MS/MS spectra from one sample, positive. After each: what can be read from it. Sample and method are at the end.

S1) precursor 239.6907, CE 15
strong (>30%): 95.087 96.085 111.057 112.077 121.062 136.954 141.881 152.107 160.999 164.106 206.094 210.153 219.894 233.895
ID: No confident match or formula. The spectrum may be mixed. It comes off at 876 s.

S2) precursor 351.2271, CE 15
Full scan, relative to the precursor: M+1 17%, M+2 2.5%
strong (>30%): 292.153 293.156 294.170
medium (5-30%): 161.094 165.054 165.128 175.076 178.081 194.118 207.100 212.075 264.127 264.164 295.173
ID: Precursor loses C3H9N to 292.153. It comes off at 877 s.

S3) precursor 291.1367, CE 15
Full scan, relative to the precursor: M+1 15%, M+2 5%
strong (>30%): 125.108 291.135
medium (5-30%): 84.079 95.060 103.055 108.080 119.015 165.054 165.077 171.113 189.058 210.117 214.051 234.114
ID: Low-mass fragments fit 125.108 C7H13N2+, 84.079 C5H10N+. Formula candidates: C12H23N2O4S+, score 0.34. It comes off at 876 s.

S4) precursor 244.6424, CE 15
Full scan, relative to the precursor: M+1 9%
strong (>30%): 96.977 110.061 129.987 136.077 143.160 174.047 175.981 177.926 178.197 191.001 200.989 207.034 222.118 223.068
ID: Not annotated. It comes off at 877 s.

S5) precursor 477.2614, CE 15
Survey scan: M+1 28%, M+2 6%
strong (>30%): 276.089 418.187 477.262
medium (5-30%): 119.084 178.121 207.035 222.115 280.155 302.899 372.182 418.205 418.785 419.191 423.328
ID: Precursor loses C3H9N to 418.187. It comes off at 885 s.

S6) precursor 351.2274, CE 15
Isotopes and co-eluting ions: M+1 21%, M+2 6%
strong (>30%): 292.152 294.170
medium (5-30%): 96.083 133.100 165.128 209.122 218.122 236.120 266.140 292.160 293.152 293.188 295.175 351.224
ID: Precursor loses C3H9N to 292.152. Formula candidates: C19H31N2O4+, score 0.31. It comes off at 903 s.

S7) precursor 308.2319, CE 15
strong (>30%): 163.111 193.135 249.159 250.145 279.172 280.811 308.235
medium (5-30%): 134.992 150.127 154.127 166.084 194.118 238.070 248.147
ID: Precursor loses C3H9N to 249.159. The spectrum may be mixed. It comes off at 892 s.

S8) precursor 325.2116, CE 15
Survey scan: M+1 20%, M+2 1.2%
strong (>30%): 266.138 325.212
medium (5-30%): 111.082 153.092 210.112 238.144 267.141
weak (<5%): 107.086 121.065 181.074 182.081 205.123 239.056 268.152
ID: Precursor loses C3H9N to 266.138. Formula candidates: C17H29N2O4+, score 0.50. Under C17H29N2O4+: main product ions: 266.138 C14H20NO4+, 238.144 C13H20NO3+, 210.112 C11H16NO3+, 205.123 C13H17O2+, 153.092 C9H13O2+, 111.082 C7H11O+. It comes off at 904 s.

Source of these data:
Instrument: Waters SYNAPT G2-S
